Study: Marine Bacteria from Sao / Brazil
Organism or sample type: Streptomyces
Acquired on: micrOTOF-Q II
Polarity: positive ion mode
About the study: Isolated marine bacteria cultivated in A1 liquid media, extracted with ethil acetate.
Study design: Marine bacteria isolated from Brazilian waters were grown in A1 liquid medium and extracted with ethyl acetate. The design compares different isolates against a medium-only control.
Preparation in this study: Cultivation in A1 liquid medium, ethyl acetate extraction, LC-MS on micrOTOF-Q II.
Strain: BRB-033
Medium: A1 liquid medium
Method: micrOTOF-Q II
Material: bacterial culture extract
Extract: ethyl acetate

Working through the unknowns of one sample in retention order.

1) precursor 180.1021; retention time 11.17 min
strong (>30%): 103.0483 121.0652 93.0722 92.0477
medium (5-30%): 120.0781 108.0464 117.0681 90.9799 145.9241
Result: C10H14NO2+; most likely C10H13NO2 as [M+H]+. No structure assigned. Much of the strong signal is not assigned to this ion.

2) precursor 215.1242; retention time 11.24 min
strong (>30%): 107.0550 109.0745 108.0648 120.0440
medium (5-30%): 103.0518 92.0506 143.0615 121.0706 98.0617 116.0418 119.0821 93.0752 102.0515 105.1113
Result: Possibly a dimer of the ion at 108.0648. By mass alone: 108.0648 C3H10NO3+, 105.1113 C3H13N4+. No formula scored well. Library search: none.

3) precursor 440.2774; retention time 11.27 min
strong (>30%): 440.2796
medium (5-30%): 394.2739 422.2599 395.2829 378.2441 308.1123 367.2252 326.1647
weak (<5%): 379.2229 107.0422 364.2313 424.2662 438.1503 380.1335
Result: Mass differences fit H2O to 422.2599. Tentative formulas, best first: C20H43NO7P+, score 0.13. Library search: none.

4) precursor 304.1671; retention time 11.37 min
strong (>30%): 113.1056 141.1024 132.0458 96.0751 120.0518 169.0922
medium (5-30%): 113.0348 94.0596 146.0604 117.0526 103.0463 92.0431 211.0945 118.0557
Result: By mass alone: 117.0526 C5H9O3+, 113.1056 C6H13N2+. No formula scored well. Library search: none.

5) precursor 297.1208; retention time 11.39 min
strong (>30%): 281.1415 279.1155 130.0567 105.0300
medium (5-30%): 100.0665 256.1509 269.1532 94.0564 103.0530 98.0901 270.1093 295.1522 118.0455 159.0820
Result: Mass differences fit HCN to 270.1093. No formula scored well. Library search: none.

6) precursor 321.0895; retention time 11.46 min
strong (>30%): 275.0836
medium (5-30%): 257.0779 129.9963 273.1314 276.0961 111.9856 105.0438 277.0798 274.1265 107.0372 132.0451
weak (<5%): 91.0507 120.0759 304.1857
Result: Mass differences fit CH2O2 to 275.0836. Tentative formulas, best first: C15H17N2O4S+, score 0.21. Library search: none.

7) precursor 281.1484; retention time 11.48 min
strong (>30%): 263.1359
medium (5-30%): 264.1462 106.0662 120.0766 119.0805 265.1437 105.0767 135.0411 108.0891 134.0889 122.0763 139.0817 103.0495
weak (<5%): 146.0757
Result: Mass differences fit H2O to 263.1359. Tentative formulas, best first: C14H21N2O4+, score 0.61. If right, neutral C14H20N2O4, [M+H]+. If C14H21N2O4+: fragments: 263.1359 C14H19N2O3+, 135.0411 C3H7N2O4+, 119.0805 C4H11N2O2+, 106.0662 C7H8N+, 103.0495 C3H7N2O2+. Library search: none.

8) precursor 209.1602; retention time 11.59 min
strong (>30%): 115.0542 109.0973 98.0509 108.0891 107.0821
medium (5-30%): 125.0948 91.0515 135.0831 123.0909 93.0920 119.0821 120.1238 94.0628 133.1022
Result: No formula scored well. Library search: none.

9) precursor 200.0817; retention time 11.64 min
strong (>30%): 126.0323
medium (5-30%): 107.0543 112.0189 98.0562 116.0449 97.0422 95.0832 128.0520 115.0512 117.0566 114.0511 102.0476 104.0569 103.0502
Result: Tentative formulas, best first: C11H10N3O+, score 0.23. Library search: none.

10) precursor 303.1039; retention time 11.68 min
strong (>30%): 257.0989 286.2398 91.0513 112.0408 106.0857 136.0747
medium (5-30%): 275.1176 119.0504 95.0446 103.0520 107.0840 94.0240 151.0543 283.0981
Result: By mass alone: 106.0857 C4H12NO2+. No formula scored well. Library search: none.

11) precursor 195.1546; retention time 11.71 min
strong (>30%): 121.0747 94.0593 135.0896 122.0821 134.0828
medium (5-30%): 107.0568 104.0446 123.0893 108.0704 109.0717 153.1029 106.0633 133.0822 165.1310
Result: No formula scored well. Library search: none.

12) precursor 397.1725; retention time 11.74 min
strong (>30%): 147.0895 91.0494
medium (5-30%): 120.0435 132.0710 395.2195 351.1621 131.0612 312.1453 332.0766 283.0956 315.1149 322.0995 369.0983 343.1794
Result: Mass differences fit CH2O2 to 351.1621. No formula scored well. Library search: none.

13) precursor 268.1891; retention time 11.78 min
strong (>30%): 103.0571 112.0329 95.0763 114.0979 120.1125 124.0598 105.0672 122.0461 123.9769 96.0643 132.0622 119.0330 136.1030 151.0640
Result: By mass alone: 120.1125 C4H14N3O+. No formula scored well. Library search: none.

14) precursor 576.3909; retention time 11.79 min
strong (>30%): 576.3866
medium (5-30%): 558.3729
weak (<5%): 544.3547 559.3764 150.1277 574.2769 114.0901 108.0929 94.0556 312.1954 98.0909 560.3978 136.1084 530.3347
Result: Mass differences fit H2O to 558.3729. By mass alone: 150.1277 C10H16N+. No formula scored well. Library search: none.

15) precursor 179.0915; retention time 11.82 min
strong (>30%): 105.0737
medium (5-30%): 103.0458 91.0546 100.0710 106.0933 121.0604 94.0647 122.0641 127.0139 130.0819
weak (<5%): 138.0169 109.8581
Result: Tentative formulas, best first: C11H15S+, score 0.18. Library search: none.

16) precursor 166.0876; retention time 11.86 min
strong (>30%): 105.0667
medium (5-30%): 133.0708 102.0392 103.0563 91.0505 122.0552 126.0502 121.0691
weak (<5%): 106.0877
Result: Ion formula probably C9H12NO2+. Much of the strong signal is not assigned to this ion.

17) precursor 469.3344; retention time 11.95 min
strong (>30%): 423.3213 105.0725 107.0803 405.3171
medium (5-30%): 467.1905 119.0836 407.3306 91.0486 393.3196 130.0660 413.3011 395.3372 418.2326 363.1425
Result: Ion formula probably C30H45O4+. Much of the strong signal is not assigned to this ion.

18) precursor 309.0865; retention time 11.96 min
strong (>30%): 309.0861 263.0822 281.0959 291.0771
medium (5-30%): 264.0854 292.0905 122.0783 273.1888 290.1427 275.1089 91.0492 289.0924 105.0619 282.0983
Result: Ion formula probably C17H13N2O4+.

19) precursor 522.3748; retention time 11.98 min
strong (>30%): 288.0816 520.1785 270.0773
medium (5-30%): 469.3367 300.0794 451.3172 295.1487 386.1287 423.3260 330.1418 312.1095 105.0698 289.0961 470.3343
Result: By mass alone: 105.0698 C8H9+. No formula scored well. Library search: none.

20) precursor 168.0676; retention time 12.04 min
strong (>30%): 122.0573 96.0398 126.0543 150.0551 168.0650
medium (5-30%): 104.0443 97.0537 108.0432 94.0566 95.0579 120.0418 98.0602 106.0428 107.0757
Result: Ion formula probably C8H10NO3+. Much of the strong signal is not assigned to this ion.

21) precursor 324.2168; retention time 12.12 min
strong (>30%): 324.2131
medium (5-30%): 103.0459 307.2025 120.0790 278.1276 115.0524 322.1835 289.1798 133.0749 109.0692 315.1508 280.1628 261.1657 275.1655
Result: No formula scored well. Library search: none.

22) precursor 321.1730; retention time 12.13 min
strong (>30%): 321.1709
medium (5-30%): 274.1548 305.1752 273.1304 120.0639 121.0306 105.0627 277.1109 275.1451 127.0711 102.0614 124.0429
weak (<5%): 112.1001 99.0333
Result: Ion formula probably C18H25O5+. This spectrum alone may not be enough to confirm it.

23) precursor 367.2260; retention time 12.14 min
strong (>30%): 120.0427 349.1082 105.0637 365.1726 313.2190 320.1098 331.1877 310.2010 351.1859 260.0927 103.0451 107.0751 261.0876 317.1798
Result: By mass alone: 105.0637 C3H9N2O2+. No formula scored well. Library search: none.

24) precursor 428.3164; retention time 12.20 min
strong (>30%): 428.3154 [C27H42NO3+ (precursor)]
weak (<5%): 410.3044 [C27H40NO2+ loss of H2O] 396.2876 [C26H38NO2+ loss of CH4O] 114.0906 [C6H12NO+] 411.3032 98.0919 355.2585 [C24H35O2+ loss of C3H7NO] 412.3090 150.1301 368.2551 [C24H34NO2+ loss of C3H8O] 105.0661 397.2879 373.2790 133.1015 [C10H13+]
Result: Ion formula probably C27H42NO3+. (p = 0.84).
Chance of each structure for C27H41NO3 [M+H]+: Sipeimone, CC1CCC2N(C1)CC1C3CC4C(CC(=O)C5CC(=O)CCC54C)C3CCC1C2(C)O 13%; CC1CCC2C(C)C3CCC4(O)C(CC5C4CC(=O)C4CC(=O)CCC45C)C3CN2C1 6%; not listed 81%

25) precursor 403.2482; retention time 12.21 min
strong (>30%): 367.2261 [C24H31O3+ loss of 2 H2O] 105.0670
medium (5-30%): 368.2261 119.0831 [C9H11+] 121.0650 [C8H9O+] 349.2158 [C24H29O2+ loss of 3 H2O] 107.0860 [C8H11+] 147.0835 331.2030 [C24H27O+ loss of H8O4] 350.2120
weak (<5%): 99.0396 133.0990 [C10H13+] 131.0831 321.2258
Result: C24H35O5+; most likely C24H34O5 as [M+H]+. No structure assigned. Class: Steroids and steroid derivatives. (p = 0.80).
Chance of each structure for C24H34O5 [M+H]+: CC(CCC(=O)O)C1CCC2C3CC(=O)C4CC(=O)CCC4(C)C3CC(=O)C12C 10%; CC(CCC(=O)O)C1CCC2C3CCC4=C(O)C(=O)CCC4(C)C3CC(=O)C12C 8%; not listed 82%

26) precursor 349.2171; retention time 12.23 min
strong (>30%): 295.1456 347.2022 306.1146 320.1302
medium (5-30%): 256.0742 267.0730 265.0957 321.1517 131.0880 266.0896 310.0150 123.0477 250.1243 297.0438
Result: Ion formula probably C24H29O2+. May be an in-source fragment. Much of the strong signal is not assigned to this ion.

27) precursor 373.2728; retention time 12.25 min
strong (>30%): 355.2596 [C24H35O2+ loss of H2O] 337.2510 [C24H33O+ loss of 2 H2O]
medium (5-30%): 357.1971 356.2684 105.0666 319.2423 [C24H31+ loss of 3 H2O] 371.2081 358.1990 339.1963 107.0892 121.0905 340.1791 330.1561 355.1156
Result: Ion formula probably C24H37O3+. (p = 0.89)

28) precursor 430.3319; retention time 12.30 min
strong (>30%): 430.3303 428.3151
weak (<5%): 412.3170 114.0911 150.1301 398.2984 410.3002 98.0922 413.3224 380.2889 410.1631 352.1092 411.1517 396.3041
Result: Ion formula probably C27H44NO3+. This scan alone may not settle the call.

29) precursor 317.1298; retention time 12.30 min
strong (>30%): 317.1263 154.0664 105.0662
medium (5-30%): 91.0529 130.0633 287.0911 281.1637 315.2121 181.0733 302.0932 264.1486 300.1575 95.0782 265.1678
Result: Tentative formulas, best first: C17H18FN2O3+, score 0.09. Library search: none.
